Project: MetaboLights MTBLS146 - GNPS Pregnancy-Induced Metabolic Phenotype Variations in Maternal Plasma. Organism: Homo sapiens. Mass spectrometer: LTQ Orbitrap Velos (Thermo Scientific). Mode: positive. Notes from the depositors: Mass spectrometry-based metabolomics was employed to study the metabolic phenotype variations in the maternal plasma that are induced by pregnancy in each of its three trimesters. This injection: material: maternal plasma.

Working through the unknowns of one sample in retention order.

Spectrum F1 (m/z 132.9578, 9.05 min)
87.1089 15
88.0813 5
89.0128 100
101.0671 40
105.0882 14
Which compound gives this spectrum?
Likely inorganic or metal-containing ion. This scan alone may not settle the call.

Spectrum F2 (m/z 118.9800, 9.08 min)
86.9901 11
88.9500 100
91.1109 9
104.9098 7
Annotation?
Likely inorganic or metal-containing ion. This scan alone may not settle the call.

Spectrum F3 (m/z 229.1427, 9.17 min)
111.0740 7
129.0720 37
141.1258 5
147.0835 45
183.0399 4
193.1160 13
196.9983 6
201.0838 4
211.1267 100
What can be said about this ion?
Best ion formula, uncertain: C12H21O4+. This scan alone may not settle the call. Some main peaks are unassigned, so the spectrum may be mixed.

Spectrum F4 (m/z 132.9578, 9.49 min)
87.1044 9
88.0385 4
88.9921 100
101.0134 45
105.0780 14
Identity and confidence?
Likely inorganic or metal-containing ion. This scan alone may not settle the call.

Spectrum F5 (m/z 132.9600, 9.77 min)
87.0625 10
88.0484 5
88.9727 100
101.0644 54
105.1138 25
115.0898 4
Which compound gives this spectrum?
Likely inorganic or metal-containing ion. This scan alone may not settle the call.

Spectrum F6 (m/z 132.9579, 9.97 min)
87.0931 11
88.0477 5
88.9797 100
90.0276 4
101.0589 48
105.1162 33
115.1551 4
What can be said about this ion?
Likely inorganic or metal-containing ion. This scan alone may not settle the call.

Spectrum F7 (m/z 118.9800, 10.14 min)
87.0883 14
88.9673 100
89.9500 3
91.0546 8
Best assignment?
Likely inorganic or metal-containing ion. This scan alone may not settle the call.

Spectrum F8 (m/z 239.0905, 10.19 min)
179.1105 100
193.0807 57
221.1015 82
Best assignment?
Best ion formula, uncertain: C12H15O5+. This scan alone may not settle the call. Some main peaks are unassigned, so the spectrum may be mixed.
